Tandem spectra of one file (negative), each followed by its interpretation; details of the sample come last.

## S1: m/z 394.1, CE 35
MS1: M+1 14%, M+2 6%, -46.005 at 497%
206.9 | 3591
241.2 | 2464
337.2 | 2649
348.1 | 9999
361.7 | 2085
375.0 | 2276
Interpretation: Tentative composition C17H20N3O6S-. This ion alone may not settle the call. RT 212 s.

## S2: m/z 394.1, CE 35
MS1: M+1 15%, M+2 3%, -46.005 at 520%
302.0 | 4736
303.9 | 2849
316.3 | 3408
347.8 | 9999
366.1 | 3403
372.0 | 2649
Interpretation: Tentative composition C17H20N3O6S-. This ion alone may not settle the call. RT 214 s.

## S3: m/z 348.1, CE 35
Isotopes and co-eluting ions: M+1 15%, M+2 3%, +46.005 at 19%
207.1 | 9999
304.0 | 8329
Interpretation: [M-H]- of C16H19N3O4S; a weak lead is Ampicillin, CC1(C)SC2C(NC(=O)C(N)c3ccccc3)C(=O)N2C1C(=O)O or something close to it. (p = 0.64). RT 215 s.
Ranked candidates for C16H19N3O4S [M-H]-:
  Ampicillin, CC1(C)SC2C(NC(=O)C(N)c3ccccc3)C(=O)N2C1C(=O)O, p=0.49
  Penicillin T, CC1(C)SC2C(NC(=O)Cc3ccc(N)cc3)C(=O)N2C1C(=O)O, p=0.03
  none of these, p=0.48

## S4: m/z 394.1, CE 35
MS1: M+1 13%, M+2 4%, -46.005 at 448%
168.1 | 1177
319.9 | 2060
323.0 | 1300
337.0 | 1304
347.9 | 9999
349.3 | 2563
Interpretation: Tentative composition C17H20N3O6S-. This ion alone may not settle the call. RT 205 s.

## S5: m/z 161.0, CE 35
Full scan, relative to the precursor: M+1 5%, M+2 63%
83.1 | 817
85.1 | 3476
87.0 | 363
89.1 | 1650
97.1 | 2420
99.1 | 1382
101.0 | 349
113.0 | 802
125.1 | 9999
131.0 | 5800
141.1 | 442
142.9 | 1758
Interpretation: Tentative composition C6H3Cl2O-. Possibly formed in the source. RT 203 s.

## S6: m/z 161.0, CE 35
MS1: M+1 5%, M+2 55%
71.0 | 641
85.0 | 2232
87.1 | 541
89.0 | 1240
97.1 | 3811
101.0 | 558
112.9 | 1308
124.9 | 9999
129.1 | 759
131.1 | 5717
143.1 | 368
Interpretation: Ion formula C6H3Cl2O-; adduct and structure open. Possibly formed in the source. RT 210 s.

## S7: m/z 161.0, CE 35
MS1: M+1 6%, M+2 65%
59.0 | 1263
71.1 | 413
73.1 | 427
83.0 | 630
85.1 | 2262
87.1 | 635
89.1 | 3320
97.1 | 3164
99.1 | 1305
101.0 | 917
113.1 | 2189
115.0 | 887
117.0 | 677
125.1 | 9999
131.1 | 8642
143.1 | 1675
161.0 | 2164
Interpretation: Ion formula C6H3Cl2O-; adduct and structure open. Possibly formed in the source. RT 223 s.

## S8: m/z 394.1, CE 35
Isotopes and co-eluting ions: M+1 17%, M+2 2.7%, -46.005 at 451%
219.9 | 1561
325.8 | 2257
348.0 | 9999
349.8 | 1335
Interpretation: Tentative composition C17H20N3O6S-. This ion alone may not settle the call. RT 207 s.

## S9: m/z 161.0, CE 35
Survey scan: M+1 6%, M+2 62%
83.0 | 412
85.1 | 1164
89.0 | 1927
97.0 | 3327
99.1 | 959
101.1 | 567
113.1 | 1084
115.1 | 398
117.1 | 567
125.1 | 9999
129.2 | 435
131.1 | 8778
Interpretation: Ion formula C6H3Cl2O-; adduct and structure open. Possibly formed in the source. RT 216 s.

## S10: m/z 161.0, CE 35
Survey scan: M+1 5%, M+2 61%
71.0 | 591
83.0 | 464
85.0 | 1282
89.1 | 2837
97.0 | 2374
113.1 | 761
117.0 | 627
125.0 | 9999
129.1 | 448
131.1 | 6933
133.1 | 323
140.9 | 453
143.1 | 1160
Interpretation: Ion formula C6H3Cl2O-; adduct and structure open. Possibly formed in the source. RT 217 s.

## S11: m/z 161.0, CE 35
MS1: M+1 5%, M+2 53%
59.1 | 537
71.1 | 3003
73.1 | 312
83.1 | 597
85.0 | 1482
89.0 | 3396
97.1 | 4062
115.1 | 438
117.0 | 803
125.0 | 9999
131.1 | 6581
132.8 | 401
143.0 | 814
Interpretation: Ion formula C6H3Cl2O-; adduct and structure open. Possibly formed in the source. RT 219 s.

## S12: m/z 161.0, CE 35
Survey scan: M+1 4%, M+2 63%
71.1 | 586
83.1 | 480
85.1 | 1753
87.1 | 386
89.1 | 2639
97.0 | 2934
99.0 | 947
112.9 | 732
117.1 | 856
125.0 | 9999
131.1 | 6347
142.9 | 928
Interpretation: Ion formula C6H3Cl2O-; adduct and structure open. Possibly formed in the source. RT 214 s.

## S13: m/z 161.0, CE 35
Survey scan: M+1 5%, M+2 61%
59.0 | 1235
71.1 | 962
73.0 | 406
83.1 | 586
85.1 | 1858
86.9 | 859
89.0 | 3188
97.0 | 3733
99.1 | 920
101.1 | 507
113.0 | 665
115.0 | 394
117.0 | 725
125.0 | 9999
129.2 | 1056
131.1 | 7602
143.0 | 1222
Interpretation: Ion formula C6H3Cl2O-; adduct and structure open. Possibly formed in the source. RT 209 s.

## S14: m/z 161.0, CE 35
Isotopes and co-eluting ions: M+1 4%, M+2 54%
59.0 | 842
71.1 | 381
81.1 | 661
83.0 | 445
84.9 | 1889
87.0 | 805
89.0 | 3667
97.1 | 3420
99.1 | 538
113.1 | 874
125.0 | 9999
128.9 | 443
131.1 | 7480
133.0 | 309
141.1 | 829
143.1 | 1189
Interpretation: Tentative composition C6H3Cl2O-. Possibly formed in the source. RT 207 s.

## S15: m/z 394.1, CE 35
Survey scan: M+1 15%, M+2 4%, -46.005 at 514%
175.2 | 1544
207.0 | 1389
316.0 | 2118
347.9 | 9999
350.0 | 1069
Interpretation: Tentative composition C17H20N3O6S-. This ion alone may not settle the call. RT 211 s.

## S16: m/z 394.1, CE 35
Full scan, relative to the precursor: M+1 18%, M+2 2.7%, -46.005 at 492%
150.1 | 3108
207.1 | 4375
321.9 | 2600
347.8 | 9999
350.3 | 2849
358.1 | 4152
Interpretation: Tentative composition C17H20N3O6S-. This ion alone may not settle the call. RT 209 s.

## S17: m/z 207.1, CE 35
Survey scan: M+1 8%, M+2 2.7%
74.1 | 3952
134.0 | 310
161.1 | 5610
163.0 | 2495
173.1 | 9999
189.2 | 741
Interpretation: Tentative composition C10H11N2OS-. Possibly formed in the source. RT 218 s.

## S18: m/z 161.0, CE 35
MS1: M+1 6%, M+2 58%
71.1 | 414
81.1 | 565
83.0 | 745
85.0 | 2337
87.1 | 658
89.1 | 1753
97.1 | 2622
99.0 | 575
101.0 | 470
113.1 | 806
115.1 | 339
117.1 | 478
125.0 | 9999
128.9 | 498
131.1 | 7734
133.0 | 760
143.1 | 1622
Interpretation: Tentative composition C6H3Cl2O-. Possibly formed in the source. RT 205 s.

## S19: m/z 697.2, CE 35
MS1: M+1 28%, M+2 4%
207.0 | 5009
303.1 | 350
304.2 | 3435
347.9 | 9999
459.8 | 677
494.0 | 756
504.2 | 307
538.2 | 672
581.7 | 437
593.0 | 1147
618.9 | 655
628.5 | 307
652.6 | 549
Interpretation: Tentative composition C32H37N6O8S2-. This ion alone may not settle the call. RT 216 s.

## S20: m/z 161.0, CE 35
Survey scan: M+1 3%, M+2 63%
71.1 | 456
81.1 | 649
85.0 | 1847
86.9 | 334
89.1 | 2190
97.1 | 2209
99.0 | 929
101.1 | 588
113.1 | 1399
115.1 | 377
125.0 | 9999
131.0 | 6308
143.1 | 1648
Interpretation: Tentative composition C6H3Cl2O-. Possibly formed in the source. RT 225 s.

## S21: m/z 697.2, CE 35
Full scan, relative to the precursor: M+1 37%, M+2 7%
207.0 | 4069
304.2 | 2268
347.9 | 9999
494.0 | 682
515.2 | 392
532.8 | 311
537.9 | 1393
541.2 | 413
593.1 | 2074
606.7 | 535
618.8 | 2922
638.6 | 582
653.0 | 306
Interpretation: Tentative composition C32H37N6O8S2-. This ion alone may not settle the call. RT 204 s.

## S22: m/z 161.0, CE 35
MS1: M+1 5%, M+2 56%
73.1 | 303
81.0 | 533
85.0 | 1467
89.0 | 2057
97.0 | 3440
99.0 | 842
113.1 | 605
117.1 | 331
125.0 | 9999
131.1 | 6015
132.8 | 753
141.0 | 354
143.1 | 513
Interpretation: Ion formula C6H3Cl2O-; adduct and structure open. Possibly formed in the source. RT 212 s.

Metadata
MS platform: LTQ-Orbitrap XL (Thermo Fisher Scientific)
Sample: blank injection
Project: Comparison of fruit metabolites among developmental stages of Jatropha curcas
